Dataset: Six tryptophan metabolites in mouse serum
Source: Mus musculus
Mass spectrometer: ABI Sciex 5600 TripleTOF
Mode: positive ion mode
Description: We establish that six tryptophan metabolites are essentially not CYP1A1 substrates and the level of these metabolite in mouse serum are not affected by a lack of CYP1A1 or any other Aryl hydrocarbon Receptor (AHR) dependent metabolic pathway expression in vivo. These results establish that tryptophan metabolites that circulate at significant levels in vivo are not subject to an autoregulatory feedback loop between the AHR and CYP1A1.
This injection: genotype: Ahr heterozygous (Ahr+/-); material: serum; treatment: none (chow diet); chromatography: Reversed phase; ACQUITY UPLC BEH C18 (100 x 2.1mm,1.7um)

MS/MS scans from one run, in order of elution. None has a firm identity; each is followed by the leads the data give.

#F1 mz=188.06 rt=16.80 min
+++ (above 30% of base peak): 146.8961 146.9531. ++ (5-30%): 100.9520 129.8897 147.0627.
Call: Reads as inorganic or metal-containing ion. This scan alone may not settle the call.

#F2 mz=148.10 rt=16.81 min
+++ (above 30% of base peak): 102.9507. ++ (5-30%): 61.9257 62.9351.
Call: Reads as inorganic or metal-containing ion.

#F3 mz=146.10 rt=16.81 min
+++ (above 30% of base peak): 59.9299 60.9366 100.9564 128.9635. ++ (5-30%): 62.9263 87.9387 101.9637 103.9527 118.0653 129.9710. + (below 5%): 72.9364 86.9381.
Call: Reads as inorganic or metal-containing ion.

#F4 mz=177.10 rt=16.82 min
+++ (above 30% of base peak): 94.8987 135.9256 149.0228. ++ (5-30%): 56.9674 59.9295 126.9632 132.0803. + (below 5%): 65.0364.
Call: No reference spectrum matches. Formula: undetermined. By mass alone: 132.0803 C9H10N+.

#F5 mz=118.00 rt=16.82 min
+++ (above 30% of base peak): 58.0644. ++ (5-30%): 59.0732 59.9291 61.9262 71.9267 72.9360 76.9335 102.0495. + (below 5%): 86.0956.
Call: Reads as inorganic or metal-containing ion. This scan alone may not settle the call.

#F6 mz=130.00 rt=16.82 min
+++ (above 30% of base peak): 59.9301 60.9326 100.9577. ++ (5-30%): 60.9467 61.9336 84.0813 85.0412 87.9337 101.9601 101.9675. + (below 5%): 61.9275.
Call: Reads as inorganic or metal-containing ion.

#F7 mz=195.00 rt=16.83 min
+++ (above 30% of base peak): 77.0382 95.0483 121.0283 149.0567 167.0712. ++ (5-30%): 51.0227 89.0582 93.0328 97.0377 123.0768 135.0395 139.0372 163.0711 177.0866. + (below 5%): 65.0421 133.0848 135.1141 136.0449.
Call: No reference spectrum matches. Formula: undetermined.

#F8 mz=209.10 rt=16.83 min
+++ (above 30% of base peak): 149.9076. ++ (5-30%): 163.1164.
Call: Reads as inorganic or metal-containing ion. This scan alone may not settle the call.

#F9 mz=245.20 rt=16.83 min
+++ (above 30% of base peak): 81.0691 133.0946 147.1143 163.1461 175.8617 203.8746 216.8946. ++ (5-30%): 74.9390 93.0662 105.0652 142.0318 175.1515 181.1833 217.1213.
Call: Reads as inorganic or metal-containing ion. This scan alone may not settle the call.

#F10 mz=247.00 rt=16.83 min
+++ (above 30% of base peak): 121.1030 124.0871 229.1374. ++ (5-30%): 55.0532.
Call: Reads as inorganic or metal-containing ion. This scan alone may not settle the call.

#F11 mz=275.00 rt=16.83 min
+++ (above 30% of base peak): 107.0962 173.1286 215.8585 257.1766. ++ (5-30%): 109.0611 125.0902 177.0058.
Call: Reads as inorganic or metal-containing ion. This scan alone may not settle the call.

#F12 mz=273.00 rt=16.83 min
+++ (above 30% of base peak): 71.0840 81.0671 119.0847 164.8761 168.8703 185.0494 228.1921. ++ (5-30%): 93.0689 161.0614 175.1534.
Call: Reads as inorganic or metal-containing ion. This scan alone may not settle the call.

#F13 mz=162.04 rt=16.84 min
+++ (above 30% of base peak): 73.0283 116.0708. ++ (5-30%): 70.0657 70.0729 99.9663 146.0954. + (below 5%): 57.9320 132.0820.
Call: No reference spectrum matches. Formula: undetermined. By mass alone: 73.0283 C3H5O2+.

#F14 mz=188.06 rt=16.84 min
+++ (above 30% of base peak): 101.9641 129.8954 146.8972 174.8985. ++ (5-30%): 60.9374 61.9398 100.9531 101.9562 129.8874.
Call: Reads as inorganic or metal-containing ion.

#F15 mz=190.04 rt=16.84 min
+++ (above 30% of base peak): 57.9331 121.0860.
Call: Reads as inorganic or metal-containing ion. This scan alone may not settle the call.

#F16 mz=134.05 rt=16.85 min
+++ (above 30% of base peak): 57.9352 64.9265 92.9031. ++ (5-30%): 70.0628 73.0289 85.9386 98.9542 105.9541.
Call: Reads as inorganic or metal-containing ion.
